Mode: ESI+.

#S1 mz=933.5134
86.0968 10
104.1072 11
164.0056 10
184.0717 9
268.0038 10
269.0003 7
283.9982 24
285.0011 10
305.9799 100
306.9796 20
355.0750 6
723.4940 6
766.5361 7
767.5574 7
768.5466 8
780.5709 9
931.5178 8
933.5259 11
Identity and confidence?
Fragments with one fitting formula: 104.1072 C5H14NO+, 86.0968 C5H12N+. It comes off at 580 s.

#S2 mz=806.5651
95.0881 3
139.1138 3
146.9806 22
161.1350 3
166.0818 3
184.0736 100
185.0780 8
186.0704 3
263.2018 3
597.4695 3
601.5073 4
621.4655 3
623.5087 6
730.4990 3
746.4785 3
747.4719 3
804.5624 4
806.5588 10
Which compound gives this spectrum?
Best ion formula, uncertain: C46H81NO8P+. This scan alone may not settle the call. It comes off at 552 s.

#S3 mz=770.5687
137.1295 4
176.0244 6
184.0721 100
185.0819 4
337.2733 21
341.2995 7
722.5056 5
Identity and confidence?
Best ion formula, uncertain: C43H81NO8P+. It comes off at 544 s.
Fragment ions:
- m/z 337.2733 C21H37O3+
- m/z 722.5056 C41H73NO7P+ loss of C2H8O

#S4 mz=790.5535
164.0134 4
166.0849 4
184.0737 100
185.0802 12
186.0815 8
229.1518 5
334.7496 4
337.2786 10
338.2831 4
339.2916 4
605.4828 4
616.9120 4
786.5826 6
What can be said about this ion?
Ion C42H81NO10P+, likely [M+H]+ of C42H80NO10P; structure open. Likely class: Glycerophospholipids. It comes off at 480 s.
Fragment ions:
- m/z 166.0849 C9H12NO2+
- m/z 185.0802 C9H13O4+

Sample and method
Species: Mus musculus
Acquired on: maXis
Extract: methanol-water (7:3)
Background: antibiotic treated (ampicillin, vancomycin, neomycin, metronidazole)
Method: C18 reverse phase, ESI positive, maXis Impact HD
Health: healthy
Project: Antibiotic Mice All Tissue
